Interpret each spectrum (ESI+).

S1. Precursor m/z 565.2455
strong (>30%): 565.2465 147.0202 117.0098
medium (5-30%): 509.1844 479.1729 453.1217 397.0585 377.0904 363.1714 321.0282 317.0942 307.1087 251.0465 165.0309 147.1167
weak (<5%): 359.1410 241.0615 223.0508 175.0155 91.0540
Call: Neutral losses: C4H8 to 509.1844. By mass alone: 147.1167 C11H15+. Tentative formulas, best first: C29H43O7P2+ (100% of fragment height). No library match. tR 2298 s.

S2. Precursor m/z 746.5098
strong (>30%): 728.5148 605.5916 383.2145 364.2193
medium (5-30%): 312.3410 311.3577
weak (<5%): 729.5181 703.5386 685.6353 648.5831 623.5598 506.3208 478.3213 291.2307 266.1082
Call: A weak lead: PE O-38:7;O, C43H74NO8P, [M+H-H2O]+. A better scan would help confirm this. tR 2357 s.

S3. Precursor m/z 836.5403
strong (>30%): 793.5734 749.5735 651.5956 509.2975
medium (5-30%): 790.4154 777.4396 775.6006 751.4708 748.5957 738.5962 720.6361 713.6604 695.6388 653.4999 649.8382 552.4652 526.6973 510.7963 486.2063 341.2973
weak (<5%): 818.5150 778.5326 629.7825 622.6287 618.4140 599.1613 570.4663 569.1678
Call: Ion formula probably C46H79NO10P+. tR 2224 s.

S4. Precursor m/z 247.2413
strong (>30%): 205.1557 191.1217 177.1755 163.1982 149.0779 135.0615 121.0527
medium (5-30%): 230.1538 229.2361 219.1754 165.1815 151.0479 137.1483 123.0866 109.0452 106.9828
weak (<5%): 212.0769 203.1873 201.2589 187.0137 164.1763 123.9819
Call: The ion is C18H31+. A better scan would help confirm this. Some main peaks are unassigned, so the spectrum may be mixed. tR 2289 s.

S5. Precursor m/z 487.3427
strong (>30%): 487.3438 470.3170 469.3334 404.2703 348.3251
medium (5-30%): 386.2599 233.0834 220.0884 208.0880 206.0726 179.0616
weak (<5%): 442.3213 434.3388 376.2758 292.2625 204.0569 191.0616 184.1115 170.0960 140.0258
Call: Neutral losses: NH3 to 470.3170, H2O to 469.3334. Tentative formulas, best first: C30H48ClN2O+ (98% of fragment height). If right, neutral C30H47ClN2O, [M+H]+. If C30H48ClN2O+: fragment formulas: 470.3170 C30H45ClNO+, 469.3334 C30H46ClN2+, 442.3213 C29H45ClN+, 404.2703 C25H39ClNO+, 386.2599 C25H37ClN+, 348.3251 C23H42NO+, 233.0834 C13H14ClN2+, 220.0884 C13H15ClN+, 208.0880 C12H15ClN+, 206.0726 C12H13ClN+, 204.0569 C12H11ClN+, 191.0616 C12H12Cl+, 184.1115 C13H14N+, 179.0616 C11H12Cl+. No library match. tR 2274 s.

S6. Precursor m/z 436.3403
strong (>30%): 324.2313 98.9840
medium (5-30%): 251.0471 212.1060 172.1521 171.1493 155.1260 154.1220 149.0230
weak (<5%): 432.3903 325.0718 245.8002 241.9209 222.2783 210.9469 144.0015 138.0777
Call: Ion formula probably C26H46NO4+. A better scan would help confirm this. tR 2305 s.

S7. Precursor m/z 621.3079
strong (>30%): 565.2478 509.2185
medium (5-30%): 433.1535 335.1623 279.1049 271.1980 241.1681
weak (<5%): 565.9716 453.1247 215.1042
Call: Likely formula C33H50O7P2 ([M+H]+, ion C33H51O7P2+). Likely class: Benzene and substituted derivatives. A better scan would help confirm this. tR 2185 s.
Assigned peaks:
433.1535: C19H31O7P2+
509.2185: C26H39O6P2+
565.2478: C29H43O7P2+ loss of C4H8
Candidates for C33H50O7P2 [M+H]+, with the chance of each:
CC(C)(C)c1ccc(OP2OCC3(CO2)COP(=O)(Oc2ccc(C(C)(C)C)cc2C(C)(C)C)OC3)c(C(C)(C)C)c1, p=0.29
CC(C)(C)c1ccc(OP2(=O)OCC3(CO2)COP(=O)(c2ccc(C(C)(C)C)cc2C(C)(C)C)OC3)c(C(C)(C)C)c1 (in silico), p=0.03
none of these, p=0.68

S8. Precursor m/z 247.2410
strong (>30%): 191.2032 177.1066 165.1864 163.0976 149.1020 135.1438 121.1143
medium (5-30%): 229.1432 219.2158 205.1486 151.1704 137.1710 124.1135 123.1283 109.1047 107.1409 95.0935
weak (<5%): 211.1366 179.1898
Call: The ion is C18H31+. A better scan would help confirm this. Some main peaks are unassigned, so the spectrum may be mixed. tR 2360 s.

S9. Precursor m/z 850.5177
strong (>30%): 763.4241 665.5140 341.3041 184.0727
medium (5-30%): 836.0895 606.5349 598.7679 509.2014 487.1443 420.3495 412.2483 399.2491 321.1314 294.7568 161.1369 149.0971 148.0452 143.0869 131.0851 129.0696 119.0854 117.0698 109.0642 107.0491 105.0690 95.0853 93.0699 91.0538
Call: Likely formula C46H76NO11P ([M+H]+, ion C46H77NO11P+). Likely class: Glycerophospholipids. tR 2283 s.
Assigned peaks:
91.0538: C7H7+
93.0699: C7H9+
95.0853: C7H11+
105.0690: C8H9+
107.0491: C7H7O+
109.0642: C7H9O+
117.0698: C9H9+
119.0854: C9H11+
129.0696: C10H9+
131.0851: C10H11+
184.0727: C5H15NO4P+
341.3041: C21H41O3+
399.2491: C18H40O7P+
412.2483: C25H34NO4+
665.5140: C43H69O5+

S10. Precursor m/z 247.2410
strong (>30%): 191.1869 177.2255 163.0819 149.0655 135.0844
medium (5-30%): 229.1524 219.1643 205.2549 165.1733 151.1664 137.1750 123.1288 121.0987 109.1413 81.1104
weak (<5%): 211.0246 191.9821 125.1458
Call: The ion is C18H31+. A better scan would help confirm this. Some main peaks are unassigned, so the spectrum may be mixed. tR 2229 s.

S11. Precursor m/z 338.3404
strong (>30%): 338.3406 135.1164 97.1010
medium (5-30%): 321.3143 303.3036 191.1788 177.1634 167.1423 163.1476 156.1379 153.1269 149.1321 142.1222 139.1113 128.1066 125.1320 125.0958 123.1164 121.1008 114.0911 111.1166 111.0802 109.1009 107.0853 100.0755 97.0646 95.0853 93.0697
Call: Likely formula C22H43NO ([M+H]+, ion C22H44NO+). tR 2320 s.
Assigned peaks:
93.0697: C7H9+
95.0853: C7H11+
97.0646: C6H9O+
97.1010: C7H13+
100.0755: C5H10NO+
107.0853: C8H11+
109.1009: C8H13+
111.0802: C7H11O+
111.1166: C8H15+
114.0911: C6H12NO+
121.1008: C9H13+
123.1164: C9H15+
125.0958: C8H13O+
125.1320: C9H17+
128.1066: C7H14NO+
135.1164: C10H15+
139.1113: C9H15O+
142.1222: C8H16NO+
149.1321: C11H17+
153.1269: C10H17O+
156.1379: C9H18NO+
163.1476: C12H19+
167.1423: C11H19O+
177.1634: C13H21+
303.3036: C22H39+ loss of H2O + NH3
321.3143: C22H41O+ loss of NH3
338.3406: C22H44NO+ (precursor)

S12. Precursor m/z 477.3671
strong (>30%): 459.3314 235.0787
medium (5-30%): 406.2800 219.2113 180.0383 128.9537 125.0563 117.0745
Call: Ion formula probably C28H49N2O4+. A better scan would help confirm this. tR 2317 s.
Assigned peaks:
125.0563: C2H9N2O4+
219.2113: C16H27+
406.2800: C23H38N2O4+•
459.3314: C28H45NO4+•

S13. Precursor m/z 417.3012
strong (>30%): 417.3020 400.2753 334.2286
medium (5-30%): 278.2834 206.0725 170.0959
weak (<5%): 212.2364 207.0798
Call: Neutral losses: NH3 to 400.2753. By mass alone: 170.0959 C12H12N+. Tentative formulas, best first: C26H42ClN2+ (100% of fragment height). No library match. tR 2327 s.

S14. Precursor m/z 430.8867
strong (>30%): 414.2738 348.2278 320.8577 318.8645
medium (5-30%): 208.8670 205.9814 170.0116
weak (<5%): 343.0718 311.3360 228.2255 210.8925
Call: Likely inorganic or metal-containing ion. tR 2327 s.

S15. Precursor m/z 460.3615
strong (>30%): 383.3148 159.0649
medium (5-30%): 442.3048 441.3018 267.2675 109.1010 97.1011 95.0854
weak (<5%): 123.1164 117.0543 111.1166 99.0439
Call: Ion formula probably C25H50NO6+. tR 2248 s.
Assigned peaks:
95.0854: C7H11+
97.1011: C7H13+
109.1010: C8H13+
159.0649: C7H11O4+
267.2675: C18H35O+
383.3148: C23H43O4+ loss of C2H7NO2

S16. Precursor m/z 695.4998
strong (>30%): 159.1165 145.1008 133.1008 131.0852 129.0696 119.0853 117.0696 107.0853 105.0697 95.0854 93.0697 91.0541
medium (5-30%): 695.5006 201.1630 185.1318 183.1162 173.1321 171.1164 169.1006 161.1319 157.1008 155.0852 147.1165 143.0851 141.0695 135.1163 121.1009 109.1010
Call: Ion formula probably C47H67O4+. tR 2232 s.
Assigned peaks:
91.0541: C7H7+
93.0697: C7H9+
95.0854: C7H11+
105.0697: C8H9+
107.0853: C8H11+
109.1010: C8H13+
117.0696: C9H9+
119.0853: C9H11+
121.1009: C9H13+
129.0696: C10H9+
131.0852: C10H11+
133.1008: C10H13+
135.1163: C10H15+
141.0695: C11H9+
143.0851: C11H11+
145.1008: C11H13+
147.1165: C11H15+
155.0852: C12H11+
157.1008: C12H13+
159.1165: C12H15+
161.1319: C12H17+
169.1006: C13H13+
171.1164: C13H15+
173.1321: C13H17+
183.1162: C14H15+
185.1318: C14H17+
201.1630: C15H21+
695.5006: C47H67O4+ (precursor)

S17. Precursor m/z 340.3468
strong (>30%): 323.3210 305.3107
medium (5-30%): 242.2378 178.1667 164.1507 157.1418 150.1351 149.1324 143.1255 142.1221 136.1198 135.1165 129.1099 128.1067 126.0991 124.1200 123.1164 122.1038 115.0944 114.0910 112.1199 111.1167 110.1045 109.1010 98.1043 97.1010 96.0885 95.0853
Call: Neutral losses: NH3 to 323.3210, H2O + NH3 to 305.3107. By mass alone: 135.1165 C10H15+, 128.1067 C7H14NO+, 123.1164 C9H15+, 114.0910 C6H12NO+, 111.1167 C8H15+, 109.1010 C8H13+, 97.1010 C7H13+, 95.0853 C7H11+. Formula: undetermined. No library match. tR 2216 s.

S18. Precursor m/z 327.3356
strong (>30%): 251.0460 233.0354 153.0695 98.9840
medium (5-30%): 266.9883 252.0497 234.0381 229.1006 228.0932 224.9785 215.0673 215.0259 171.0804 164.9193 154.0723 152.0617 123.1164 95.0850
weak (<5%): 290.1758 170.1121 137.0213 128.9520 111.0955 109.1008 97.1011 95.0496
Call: By mass alone: 123.1164 C9H15+, 95.0850 C7H11+. Formula: undetermined. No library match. tR 2312 s.

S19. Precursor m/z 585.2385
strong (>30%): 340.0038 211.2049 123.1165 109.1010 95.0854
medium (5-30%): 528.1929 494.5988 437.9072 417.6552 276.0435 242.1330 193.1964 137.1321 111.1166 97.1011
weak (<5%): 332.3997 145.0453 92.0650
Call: By mass alone: 137.1321 C10H17+, 123.1165 C9H15+, 111.1166 C8H15+, 109.1010 C8H13+, 97.1011 C7H13+, 95.0854 C7H11+. Formula: undetermined. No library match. tR 2293 s.

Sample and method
Source: Mus musculus
Acquired on: LTQ Orbitrap Velos
Time: 2 days
Treatment: wild-type West Nile virus
Method: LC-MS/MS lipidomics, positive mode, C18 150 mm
Extract: MPLEx chloroform/methanol, lipid phase
Material: brain cortex
Strain: C57BL/6J
Dataset: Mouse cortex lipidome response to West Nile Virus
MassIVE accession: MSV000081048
